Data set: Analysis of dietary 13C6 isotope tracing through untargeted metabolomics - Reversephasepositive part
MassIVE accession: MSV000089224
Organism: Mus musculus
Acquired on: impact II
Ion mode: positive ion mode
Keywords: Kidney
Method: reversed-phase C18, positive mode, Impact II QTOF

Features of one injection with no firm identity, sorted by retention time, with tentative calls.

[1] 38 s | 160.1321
**tall, > 25 %** 55.055 [C4H7+] 58.065 [C3H8N+] 60.081 [C3H10N+] 83.049 [C5H7O+ (C3H11NO lost)] 85.028 [C4H5O2+ (C4H13N lost)] 101.060 [C5H9O2+ (C3H9N lost)] 102.091 [C5H12NO+ (C3H6O lost)] 103.039 160.133 [C8H18NO2+ (precursor)]
**medium, 5–25 %** 43.018 [C2H3O+] 44.050 [C2H6N+] 59.050 [C3H7O+] 98.060 [C5H8NO+ (C3H10O lost)]
**short, ≤ 5 %** 56.050 57.034 59.073 61.084 102.064
Result: Ion formula C8H18NO2+; adduct and structure open. Class: Organonitrogen compounds.

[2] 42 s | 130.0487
**tall, > 25 %** 44.050 [C2H6N+ (C3H2O3 lost)] 84.044 [C4H6NO+ (CH2O2 lost)] 90.055
**medium, 5–25 %** 43.029 56.050 [C3H6N+ (C2H2O3 lost)] 70.065 74.023 [C2H4NO2+ (C3H4O lost)] 84.080 85.048 86.097 87.055 87.078
**short, ≤ 5 %** 72.055 85.086 86.059 86.072 110.975 130.050 [C5H8NO3+ (precursor)]
Result: Ion formula probably C5H8NO3+.

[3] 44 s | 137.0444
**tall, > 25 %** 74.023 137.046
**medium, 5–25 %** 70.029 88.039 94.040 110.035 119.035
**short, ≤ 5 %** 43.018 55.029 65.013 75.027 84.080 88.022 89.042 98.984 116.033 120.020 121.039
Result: [M+H]+ of C5H4N4O, probably Hypoxanthine, Oc1ncnc2nc[nH]c12.

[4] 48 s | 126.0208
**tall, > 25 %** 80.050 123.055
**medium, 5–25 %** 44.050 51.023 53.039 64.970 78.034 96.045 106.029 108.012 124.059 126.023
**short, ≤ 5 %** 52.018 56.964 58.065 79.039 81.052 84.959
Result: Ion formula C2H8NO3S+; adduct and structure open. Much of the strong signal is not assigned to this ion.

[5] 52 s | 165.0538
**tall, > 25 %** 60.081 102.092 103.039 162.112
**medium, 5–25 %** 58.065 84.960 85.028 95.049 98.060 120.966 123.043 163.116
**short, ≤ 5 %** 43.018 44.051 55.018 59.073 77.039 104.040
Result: Ion formula probably C9H9O3+. This ion alone may not settle the call. Much of the strong signal is not assigned to this ion.

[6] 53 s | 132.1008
**tall, > 25 %** 74.024 [C2H4NO2+ (C4H10 lost)] 86.096 [C5H12N+ (CH2O2 lost)]
**medium, 5–25 %** 44.050 [C2H6N+ (C4H8O2 lost)] 69.070 [C5H9+ (CH5NO2 lost)] 84.044 [C4H6NO+ (C2H8O lost)] 88.039 [C3H6NO2+ (C3H8 lost)] 90.055 [C3H8NO2+ (C3H6 lost)]
**short, ≤ 5 %** 56.050 70.029 [C3H4NO+ (C3H10O lost)] 87.099 88.021
Result: [M+H]+ of C6H13NO2; a weak lead is Leucine, CC(C)CC(N)C(=O)O or something close to it. Class: Carboxylic acids and derivatives.
Structure candidates for C6H13NO2 [M+H]+, most likely first: Leucine, CC(C)CC(N)C(=O)O, p=55%; Isoleucine, CCC(C)C(N)C(=O)O, p=6%; other, p=39%

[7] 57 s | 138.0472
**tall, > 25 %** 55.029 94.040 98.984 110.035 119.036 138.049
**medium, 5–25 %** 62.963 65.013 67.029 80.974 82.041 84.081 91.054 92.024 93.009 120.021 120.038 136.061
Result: No formula scored well. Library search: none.

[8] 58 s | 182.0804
**tall, > 25 %** 86.097 91.054 [C7H7+ benzyl/tropylium] 98.984 119.049 [C8H7O+ (CH5NO2 lost)] 123.044 [C7H7O2+ (C2H5NO lost)] 125.000 136.076 [C8H10NO+ tyrosine immonium]
**medium, 5–25 %** 60.080 65.039 [C5H5+] 71.073 77.039 [C6H5+ phenyl] 80.974 81.033 [C5H5O+] 95.049 [C6H7O+ (piece *c1ccc(O)cc1)] 97.969 107.049 [C7H7O+ hydroxybenzyl] 147.044 [C9H7O2+ (H2O + NH3 lost)] 165.054 [C9H9O3+ (NH3 lost)]
Result: [M+H]+ of C9H11NO3, probably Tyrosine, NC(Cc1ccc(O)cc1)C(=O)O. Class: Carboxylic acids and derivatives.
Structure candidates for C9H11NO3 [M+H]+, most likely first: Tyrosine, NC(Cc1ccc(O)cc1)C(=O)O, p=87%; other, p=13%

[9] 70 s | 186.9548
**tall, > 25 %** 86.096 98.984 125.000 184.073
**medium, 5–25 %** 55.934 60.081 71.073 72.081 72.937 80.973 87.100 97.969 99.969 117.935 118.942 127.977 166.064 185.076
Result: Likely inorganic or metal-containing ion. This scan alone may not settle the call.

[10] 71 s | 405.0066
**tall, > 25 %** 97.029 [C5H5O2+] 137.046 [C7H7NO2+•]
**medium, 5–25 %** 84.044 [C4H6NO+] 113.035 [C4H5N2O2+] 130.049 [C5H8NO3+] 131.054 136.061 [C4H10NO4+] 138.049 142.027 [C2H9NO4P+] 307.082
Result: [M+H]+ of C9H14N2O12P2; a weak lead is Uridine 5'-diphosphate, O=c1ccn(C2OC(COP(=O)(O)OP(=O)(O)O)C(O)C2O)c(=O)[nH]1 or something close to it. Class: Pyrimidine nucleotides.
Structure candidates for C9H14N2O12P2 [M+H]+, most likely first: Uridine 5'-diphosphate, O=c1ccn(C2OC(COP(=O)(O)OP(=O)(O)O)C(O)C2O)c(=O)[nH]1, p=47%; other, p=53%

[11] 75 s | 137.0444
**tall, > 25 %** 137.046 [C5H5N4O+ (precursor)]
**medium, 5–25 %** 55.029 [C2H3N2+ (C3H2N2O lost)] 74.024 94.039 [C4H4N3+ (HNCO lost)] 98.985 110.034 [C4H4N3O+ (HCN lost)] 119.036 [C5H3N4+ (H2O lost)]
**short, ≤ 5 %** 65.013 [C3HN2+ (C2H4N2O lost)] 67.029 [C3H3N2+ (C2H2N2O lost)] 82.040 [C3H4N3+ (C2HNO lost)] 86.096 88.039 89.044 91.055 92.024 [C4H2N3+ (CH3NO lost)] 120.019
Result: [M+H]+ of C5H4N4O, probably Hypoxanthine, Oc1ncnc2nc[nH]c12. Class: Imidazopyrimidines.
Structure candidates for C5H4N4O [M+H]+, most likely first: Hypoxanthine, Oc1ncnc2nc[nH]c12, p=72%; Allopurinol, Oc1ncnc2n[nH]cc12, p=8%; 3,4-dihydroimidazo[4,5-b]pyrazin-5-one, O=c1cnc2nc[nH]c2[nH]1, p=5%; other, p=15%

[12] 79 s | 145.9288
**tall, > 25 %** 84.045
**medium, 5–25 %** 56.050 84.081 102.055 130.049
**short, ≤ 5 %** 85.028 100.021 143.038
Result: No formula scored well. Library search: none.

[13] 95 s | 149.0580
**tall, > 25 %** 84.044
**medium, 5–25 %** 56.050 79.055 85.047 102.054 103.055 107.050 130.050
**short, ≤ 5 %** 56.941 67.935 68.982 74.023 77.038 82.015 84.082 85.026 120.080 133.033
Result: Fragments with one fitting formula: 107.050 C7H7O+, 84.044 C4H6NO+, 79.055 C6H7+, 56.050 C3H6N+. Possible markers: 84.044 (glutamate or glutamine fragment). No formula scored well. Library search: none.

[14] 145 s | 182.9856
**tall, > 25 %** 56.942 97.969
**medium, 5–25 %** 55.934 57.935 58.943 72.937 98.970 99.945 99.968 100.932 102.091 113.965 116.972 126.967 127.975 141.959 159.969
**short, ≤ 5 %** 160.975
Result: Likely inorganic or metal-containing ion.

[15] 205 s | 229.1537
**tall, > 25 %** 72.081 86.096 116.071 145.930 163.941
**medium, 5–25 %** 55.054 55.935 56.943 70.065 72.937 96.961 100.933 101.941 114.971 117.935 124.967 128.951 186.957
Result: C11H21N2O3+; most likely C11H20N2O3 as [M+H]+. No structure assigned. Much of the strong signal is not assigned to this ion.

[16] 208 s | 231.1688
**tall, > 25 %** 72.081 [C4H10N+]
**medium, 5–25 %** 55.054 [C4H7+] 56.942 70.065 [C4H8N+] 73.084 86.096 [C5H12N+] 116.071 [C5H10NO2+] 132.102 [C6H14NO2+ (C5H9NO lost)] 145.930 163.941
**short, ≤ 5 %** 55.934 72.937 114.971 117.076 117.936 128.939 128.951 135.947
Result: C11H23N2O3+; most likely C11H22N2O3 as [M+H]+. No structure assigned. Class: Carboxylic acids and derivatives. This scan alone may not settle the call.
Structure candidates for C11H22N2O3 [M+H]+, most likely first: Valylleucine, CC(C)CC(NC(=O)C(N)C(C)C)C(=O)O, p=36%; other, p=64%

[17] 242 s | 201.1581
**tall, > 25 %** 114.091 [C6H12NO+ (C4H9NO lost)]
**medium, 5–25 %** 55.934 71.049 [C4H7O+] 72.937 96.961 113.108 [C6H13N2+ (C4H8O2 lost)] 115.095 117.935 124.967 128.951 131.118 [C6H15N2O+ (C4H6O lost)]
**short, ≤ 5 %** 58.995 71.929 114.971 116.975 132.122 135.946 158.961
Result: Ion formula probably C10H21N2O2+.
Structure candidates for C10H20N2O2 [M+H]+, most likely first: N-[2-(butanoylamino)ethyl]butanamide, CCCC(=O)NCCNC(=O)CCC, p=11%; other, p=89%

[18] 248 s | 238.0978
**tall, > 25 %** 125.015 [C7H6Cl+] 127.013 179.062 [C11H12Cl+ (C2H5NO lost)]
**medium, 5–25 %** 89.038 [C7H5+] 115.055 [C9H7+] 116.062 126.019 128.062 [C10H8+•] 129.070 [C10H9+] 163.031 [C10H8Cl+ (C3H9NO lost)] 181.058 207.057 [C12H12ClO+ (CH5N lost)] 209.054 220.089 [C13H15ClN+ (H2O lost)] 222.087 238.099 [C13H17ClNO+ (precursor)]
**short, ≤ 5 %** 189.046 [C12H10Cl+ (CH7NO lost)] 208.061
Result: Likely Ketamine, CNC1(c2ccccc2Cl)CCCCC1=O or a close isomer (C13H16ClNO, [M+H]+). Class: Benzene and substituted derivatives.
Structure candidates for C13H16ClNO [M+H]+, most likely first: Ketamine, CNC1(c2ccccc2Cl)CCCCC1=O, p=41%; 1-(2-chlorophenyl)-2-methyliminocyclohexan-1-ol, CN=C1CCCCC1(O)c1ccccc1Cl, p=16%; 2-(2-chlorophenyl)-3-(methylamino)cyclohexan-1-one, CNC1CCCC(=O)C1c1ccccc1Cl, p=4%; other, p=39%

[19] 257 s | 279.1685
**tall, > 25 %** 103.054 [C8H7+] 120.081 [C8H10N+]
**medium, 5–25 %** 86.096 [C5H12N+] 121.084
**short, ≤ 5 %** 91.054 93.070 104.057 166.086 195.912 279.170 [C15H23N2O3+ (precursor)]
Result: [M+H]+ of C15H22N2O3; a weak lead is 2-[[(2S)-2-amino-3-phenylpropanoyl]amino]hexanoic acid, CCCCC(NC(=O)C(N)Cc1ccccc1)C(=O)O or something close to it. Class: Carboxylic acids and derivatives.

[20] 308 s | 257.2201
**tall, > 25 %** 100.112 [C6H14N+] 170.154 [C10H20NO+ (C4H9NO lost)] 187.180 [C10H23N2O+ (C4H6O lost)] 257.221 [C14H29N2O2+ (precursor)]
**medium, 5–25 %** 100.076 [C5H10NO+] 171.158 188.184 239.214
**short, ≤ 5 %** 71.049 [C4H7O+] 72.080 101.116 117.139 169.171 189.868 255.064
Result: C14H29N2O2+; most likely C14H28N2O2 as [M+H]+. No structure assigned.
Structure candidates for C14H28N2O2 [M+H]+, most likely first: N-[6-(butanoylamino)hexyl]butanamide, CCCC(=O)NCCCCCCNC(=O)CCC, p=30%; other, p=70%

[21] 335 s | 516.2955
**tall, > 25 %** 126.022 [C2H8NO3S+] 462.267 [C26H40NO4S+ (3 H2O lost)] 480.277 [C26H42NO5S+ (2 H2O lost)] 481.281
**medium, 5–25 %** 105.070 [C8H9+] 131.085 [C10H11+] 147.115 157.100 [C12H13+] 159.115 161.130 173.132 [C13H17+] 208.064 [C7H14NO4S+] 223.148 [C17H19+] 337.251 355.263 [C24H35O2+] 463.267 482.277 498.288 [C26H44NO6S+ (H2O lost)]
Result: Tentatively taurohyocholic acid, CC(CCC(=O)NCCS(=O)(=O)O)C1CCC2C3C(O)C(O)C4CC(O)CCC4(C)C3CCC12C (C26H45NO7S, [M+H]+). Class: Steroids and steroid derivatives.
Structure candidates for C26H45NO7S [M+H]+, most likely first: taurohyocholic acid, CC(CCC(=O)NCCS(=O)(=O)O)C1CCC2C3C(O)C(O)C4CC(O)CCC4(C)C3CCC12C, p=54%; CC(CCC(=O)NCCS(=O)(=O)O)C1CCC2C3CC(O)C4CC(O)CCC4(C)C3CC(O)C12C, p=7%; CC(CCC(=O)NCCS(=O)(=O)O)C1CCC2C3(O)CCC4CC(O)CCC4(C)C3CC(O)C12C, p=5%; other, p=34%

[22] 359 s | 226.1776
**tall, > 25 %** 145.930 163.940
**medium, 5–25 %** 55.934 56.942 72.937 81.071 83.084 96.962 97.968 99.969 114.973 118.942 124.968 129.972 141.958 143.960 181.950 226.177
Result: Likely inorganic or metal-containing ion.

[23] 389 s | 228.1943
**tall, > 25 %** 55.054 [C4H7+] 55.934 67.054 [C5H7+] 81.070 [C6H9+] 95.085 [C7H11+] 97.101 [C7H13+] 109.101 [C8H13+] 145.929 163.939
**medium, 5–25 %** 56.942 69.070 [C5H9+] 83.086 [C6H11+] 100.931 114.971 128.950 175.147 186.955 193.159 [C13H21O+ (H2O + NH3 lost)]
Result: Ion formula C13H26NO2+; adduct and structure open.

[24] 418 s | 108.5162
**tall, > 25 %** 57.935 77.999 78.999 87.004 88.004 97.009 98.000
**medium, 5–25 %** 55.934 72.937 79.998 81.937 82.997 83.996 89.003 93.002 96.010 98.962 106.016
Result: Likely inorganic or metal-containing ion. This scan alone may not settle the call.

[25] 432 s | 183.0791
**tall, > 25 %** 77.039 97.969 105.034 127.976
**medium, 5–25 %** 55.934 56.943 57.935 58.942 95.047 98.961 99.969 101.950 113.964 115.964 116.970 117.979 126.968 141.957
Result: [M+H]+ of C13H10O, probably Benzophenone, O=C(c1ccccc1)c1ccccc1. Much of the strong signal is not assigned to this ion.
